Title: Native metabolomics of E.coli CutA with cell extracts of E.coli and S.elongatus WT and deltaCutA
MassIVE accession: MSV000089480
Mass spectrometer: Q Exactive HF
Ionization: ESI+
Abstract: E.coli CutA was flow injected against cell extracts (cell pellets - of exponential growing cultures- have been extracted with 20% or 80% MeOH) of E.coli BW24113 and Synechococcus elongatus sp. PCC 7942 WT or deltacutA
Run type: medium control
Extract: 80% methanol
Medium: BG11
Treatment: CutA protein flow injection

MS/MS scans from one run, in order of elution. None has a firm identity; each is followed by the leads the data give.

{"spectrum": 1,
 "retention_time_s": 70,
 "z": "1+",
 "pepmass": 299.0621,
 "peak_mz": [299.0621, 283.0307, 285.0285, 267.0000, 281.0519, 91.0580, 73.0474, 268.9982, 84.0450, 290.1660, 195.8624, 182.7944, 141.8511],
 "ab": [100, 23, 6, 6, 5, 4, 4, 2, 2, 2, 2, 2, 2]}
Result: Reads as metal adduct ion.

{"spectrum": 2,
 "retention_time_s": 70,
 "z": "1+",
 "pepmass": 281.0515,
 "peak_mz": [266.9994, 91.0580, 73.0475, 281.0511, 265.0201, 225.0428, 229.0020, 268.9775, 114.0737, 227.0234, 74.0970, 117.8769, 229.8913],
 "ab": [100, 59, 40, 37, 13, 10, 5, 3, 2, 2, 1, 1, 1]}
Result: Reads as siloxane background ion.

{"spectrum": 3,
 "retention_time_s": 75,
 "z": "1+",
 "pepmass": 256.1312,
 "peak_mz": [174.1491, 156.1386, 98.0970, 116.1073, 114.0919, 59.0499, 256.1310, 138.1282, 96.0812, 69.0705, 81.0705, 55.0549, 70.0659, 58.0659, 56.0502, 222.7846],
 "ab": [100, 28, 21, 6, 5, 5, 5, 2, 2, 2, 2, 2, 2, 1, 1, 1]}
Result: Small ions: 174.1491 C9H20NO2+, 156.1386 C9H18NO+, 116.1073 C6H14NO+, 114.0919 C6H12NO+, 98.0970 C6H12N+. Tentative formulas, best first: C9H23NO5P+ (score 0.18, explains 79%).

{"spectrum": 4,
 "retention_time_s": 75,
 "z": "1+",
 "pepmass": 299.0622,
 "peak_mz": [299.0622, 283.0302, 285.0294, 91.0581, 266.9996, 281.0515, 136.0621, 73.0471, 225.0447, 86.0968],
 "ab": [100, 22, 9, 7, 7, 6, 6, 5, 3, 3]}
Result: Reads as metal adduct ion.

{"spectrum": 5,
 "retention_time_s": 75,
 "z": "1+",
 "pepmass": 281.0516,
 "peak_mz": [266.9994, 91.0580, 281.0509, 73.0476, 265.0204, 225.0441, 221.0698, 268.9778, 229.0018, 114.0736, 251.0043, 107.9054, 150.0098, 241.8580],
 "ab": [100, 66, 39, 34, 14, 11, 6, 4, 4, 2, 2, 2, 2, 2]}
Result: Reads as siloxane background ion.

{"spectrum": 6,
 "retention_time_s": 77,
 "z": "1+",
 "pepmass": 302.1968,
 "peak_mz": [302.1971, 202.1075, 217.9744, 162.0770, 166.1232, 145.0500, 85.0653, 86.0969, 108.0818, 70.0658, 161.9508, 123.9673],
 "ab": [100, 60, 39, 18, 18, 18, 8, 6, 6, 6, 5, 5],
 "annotation": ["C15H28NO5+ (precursor)", "C9H16NO4+", "", "C6H12NO4+", "C10H16NO+", "C6H9O4+", "C5H9O+", "C5H12N+", "C7H10N+", "C4H8N+", "", ""]}
Result: Ion formula probably C15H28NO5+.
Structure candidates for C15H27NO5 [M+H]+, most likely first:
- CC1(C)CC(O)CC(C)(C)N1C(CCCC(=O)O)C(=O)O (in silico) (17%)
- CC1(C)CC(O)CC(C)(C)N1CCOC(=O)CCC(=O)O (11%)
- not listed (72%)

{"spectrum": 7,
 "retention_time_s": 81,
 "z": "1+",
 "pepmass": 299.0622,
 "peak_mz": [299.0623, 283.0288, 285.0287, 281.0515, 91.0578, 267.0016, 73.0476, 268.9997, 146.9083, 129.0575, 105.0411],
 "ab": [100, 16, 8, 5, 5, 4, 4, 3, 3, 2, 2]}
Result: Reads as metal adduct ion.

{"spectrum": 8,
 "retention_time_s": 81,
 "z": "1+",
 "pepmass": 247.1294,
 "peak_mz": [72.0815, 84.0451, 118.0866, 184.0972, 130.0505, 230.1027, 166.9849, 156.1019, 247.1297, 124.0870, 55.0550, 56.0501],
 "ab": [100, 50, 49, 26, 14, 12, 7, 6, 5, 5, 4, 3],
 "annotation": ["C4H10N+ valine immonium", "C4H6NO+", "C5H12NO2+ (*NC(C(=O)O)C(C)C)", "C9H14NO3+ (loss of CH5NO2)", "C5H8NO3+ (*C(=O)CCC(N)C(=O)O)", "C10H16NO5+ (loss of NH3)", "", "C8H14NO2+ (loss of C2H5NO3)", "C10H19N2O5+ (precursor)", "", "C4H7+", ""]}
Result: [M+H]+ of C10H18N2O5, probably gamma-glutamylvaline, CC(C)C(NC(=O)CCC(N)C(=O)O)C(=O)O. Class: Carboxylic acids and derivatives.
Structure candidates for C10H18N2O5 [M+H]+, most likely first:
- gamma-glutamylvaline, CC(C)C(NC(=O)CCC(N)C(=O)O)C(=O)O (71%)
- 2-amino-5-[[(1S)-1-carboxybutyl]amino]-5-oxopentanoic acid, CCCC(NC(=O)CCC(N)C(=O)O)C(=O)O (4%)
- not listed (25%)

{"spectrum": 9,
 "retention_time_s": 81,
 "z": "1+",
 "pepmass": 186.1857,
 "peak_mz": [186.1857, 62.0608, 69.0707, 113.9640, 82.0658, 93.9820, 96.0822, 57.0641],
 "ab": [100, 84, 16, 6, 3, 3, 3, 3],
 "annotation": ["C11H24NO+ (precursor)", "C2H8NO+", "C5H9+", "", "", "", "", ""]}
Result: C11H24NO+; most likely C11H23NO as [M+H]+. No structure assigned.
Structure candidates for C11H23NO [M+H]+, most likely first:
- 2-(cyclononylamino)ethanol, OCCNC1CCCCCCCC1 (19%)
- CC(C)=CCCC(C)CNCCO (in silico) (5%)
- not listed (76%)

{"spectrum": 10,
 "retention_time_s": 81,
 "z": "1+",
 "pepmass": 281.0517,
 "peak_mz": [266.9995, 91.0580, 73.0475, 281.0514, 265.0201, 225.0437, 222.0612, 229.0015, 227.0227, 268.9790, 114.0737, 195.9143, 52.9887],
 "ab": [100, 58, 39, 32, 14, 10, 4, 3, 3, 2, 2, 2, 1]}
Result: Reads as siloxane background ion.

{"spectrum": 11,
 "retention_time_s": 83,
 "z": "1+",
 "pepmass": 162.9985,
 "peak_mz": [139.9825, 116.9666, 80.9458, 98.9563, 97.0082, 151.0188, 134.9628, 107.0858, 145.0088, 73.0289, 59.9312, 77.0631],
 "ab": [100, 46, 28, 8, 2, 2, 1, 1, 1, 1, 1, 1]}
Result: Reads as inorganic or metal-containing ion.

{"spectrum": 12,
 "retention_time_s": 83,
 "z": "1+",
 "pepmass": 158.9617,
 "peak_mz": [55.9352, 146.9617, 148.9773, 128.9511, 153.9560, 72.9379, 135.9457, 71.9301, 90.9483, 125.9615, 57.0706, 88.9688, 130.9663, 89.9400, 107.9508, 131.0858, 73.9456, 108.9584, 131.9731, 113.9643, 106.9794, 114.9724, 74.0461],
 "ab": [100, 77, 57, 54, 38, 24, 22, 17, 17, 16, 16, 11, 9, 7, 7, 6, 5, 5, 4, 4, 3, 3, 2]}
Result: Reads as inorganic or metal-containing ion.

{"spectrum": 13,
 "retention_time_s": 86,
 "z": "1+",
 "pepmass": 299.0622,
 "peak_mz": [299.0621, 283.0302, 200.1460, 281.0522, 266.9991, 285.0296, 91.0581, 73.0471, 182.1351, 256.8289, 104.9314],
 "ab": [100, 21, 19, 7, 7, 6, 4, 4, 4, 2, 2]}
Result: Reads as metal adduct ion.

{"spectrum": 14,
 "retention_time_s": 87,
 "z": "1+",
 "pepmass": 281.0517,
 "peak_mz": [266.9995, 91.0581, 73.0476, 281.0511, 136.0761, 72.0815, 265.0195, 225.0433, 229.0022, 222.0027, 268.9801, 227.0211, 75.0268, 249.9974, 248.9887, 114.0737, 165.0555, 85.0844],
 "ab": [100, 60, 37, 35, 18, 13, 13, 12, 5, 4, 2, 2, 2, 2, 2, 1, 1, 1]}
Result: Reads as siloxane background ion.

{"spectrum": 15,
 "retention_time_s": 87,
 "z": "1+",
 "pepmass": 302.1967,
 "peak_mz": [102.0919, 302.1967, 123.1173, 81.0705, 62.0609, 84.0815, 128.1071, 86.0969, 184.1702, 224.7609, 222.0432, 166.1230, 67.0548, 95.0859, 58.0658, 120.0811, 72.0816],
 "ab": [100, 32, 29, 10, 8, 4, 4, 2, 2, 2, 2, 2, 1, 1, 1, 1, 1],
 "annotation": ["C5H12NO+", "C15H28NO5+ (precursor)", "C9H15+", "C6H9+", "C2H8NO+", "", "", "", "", "", "", "", "", "", "", "", ""]}
Result: Tentatively CC1(C)CC(OC(=O)CCC(=O)O)CC(C)(C)N1CCO (C15H27NO5, [M+H]+).
Structure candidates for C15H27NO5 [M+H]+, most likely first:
- CC1(C)CC(OC(=O)CCC(=O)O)CC(C)(C)N1CCO (64%)
- CC1(C)CC(O)CC(C)(C)N1CCOC(=O)CCC(=O)O (5%)
- CCON1C(C)(C)CC(OC(=O)CCC(=O)O)CC1(C)C (4%)
- CC(O)N1C(C)(C)CC(OC(=O)CCC(=O)O)CC1(C)C (3%)
- not listed (24%)
